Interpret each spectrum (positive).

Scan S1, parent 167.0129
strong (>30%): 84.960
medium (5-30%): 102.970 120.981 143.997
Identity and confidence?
Likely inorganic or metal-containing ion. Estimated probability 0.80. Eluted at 221 s.

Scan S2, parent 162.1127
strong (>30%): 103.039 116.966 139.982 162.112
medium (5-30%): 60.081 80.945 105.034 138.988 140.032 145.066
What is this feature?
Composition C7H16NO3+; not identified further. Some main peaks are unassigned, so the spectrum may be mixed. Eluted at 223 s.

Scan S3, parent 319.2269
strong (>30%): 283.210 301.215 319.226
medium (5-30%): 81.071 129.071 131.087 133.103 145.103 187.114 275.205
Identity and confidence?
Composition C20H31O3+; not identified further. A better scan would help confirm this. Eluted at 224 s.

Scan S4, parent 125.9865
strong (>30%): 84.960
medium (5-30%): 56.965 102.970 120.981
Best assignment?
Reads as calcium adduct ion (CaC3H4NO2+). Estimated probability 0.65. Eluted at 225 s.

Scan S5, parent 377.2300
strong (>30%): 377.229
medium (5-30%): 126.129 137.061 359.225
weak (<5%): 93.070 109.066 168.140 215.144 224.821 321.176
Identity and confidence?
Composition C20H34NaO5+; not identified further. A better scan would help confirm this. Eluted at 225 s.

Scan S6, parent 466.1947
strong (>30%): 406.176 [C23H24N3O4+ loss of C2H4O2] 466.198 [precursor]
medium (5-30%): 271.112 [C20H15O+] 285.127 [C21H17O+] 297.126 343.134 [C23H19O3+] 407.182
weak (<5%): 332.142 364.063 445.156
Identity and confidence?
C25H28N3O6+; most likely C25H27N3O6 as [M+H]+. No structure assigned. Class: Tetrapyrroles and derivatives. Estimated probability 0.71. Eluted at 226 s.
Possible structures for C25H27N3O6 [M+H]+ (probability): C=CC1=C(C)C(=Cc2[nH]c(C=C3NC(=O)C(C)=C3CCC(=O)O)c(CCC(=O)O)c2C)NC1=O, p=30%; Uroerythrin, C=CC1=C(C)C(=O)N=C1C=c1[nH]c(=Cc2[nH]c(O)c(C)c2CCC(=O)O)c(CCC(=O)O)c1C, p=30%; none of these, p=40%

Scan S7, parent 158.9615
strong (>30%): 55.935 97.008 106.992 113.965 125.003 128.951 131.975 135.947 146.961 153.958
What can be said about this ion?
Likely inorganic or metal-containing ion. Estimated probability 0.80. Eluted at 226 s.

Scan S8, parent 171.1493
strong (>30%): 72.045 [C3H6NO+ loss of C6H13N] 89.071 [C3H9N2O+ loss of C6H10] 122.019 150.014 171.149 [precursor]
medium (5-30%): 55.055 [C4H7+] 83.086 [C6H11+ loss of C3H8N2O] 132.005 148.979 149.941
Which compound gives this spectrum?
[M+H]+ of C9H18N2O; best candidate, uncertain: 3-Cyclohexyl-1,1-dimethylurea, CN(C)C(=O)NC1CCCCC1. Estimated probability 0.62. Eluted at 229 s.
Possible structures for C9H18N2O [M+H]+ (probability): 3-Cyclohexyl-1,1-dimethylurea, CN(C)C(=O)NC1CCCCC1, p=62%; none of these, p=38%

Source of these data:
Source: Mus musculus
Mass spectrometer: Q-Exactive
Preparation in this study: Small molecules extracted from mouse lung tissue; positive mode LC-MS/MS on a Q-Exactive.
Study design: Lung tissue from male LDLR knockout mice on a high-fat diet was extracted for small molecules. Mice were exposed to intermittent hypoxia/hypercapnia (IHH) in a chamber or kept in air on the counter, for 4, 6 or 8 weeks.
This injection: setting: In chamber; latitude and longitude as deposited: 32.84 N, 117.26 W; time: 6 weeks; medium: high-fat diet; material: lung tissue; method: positive mode LC-MS/MS, Q-Exactive; treatment: intermittent hypoxia/hypercapnia (IHH); genotype: LDLR knockout
Title: Mouse Lung Tissue Extract
Keywords: Mouse, Lung
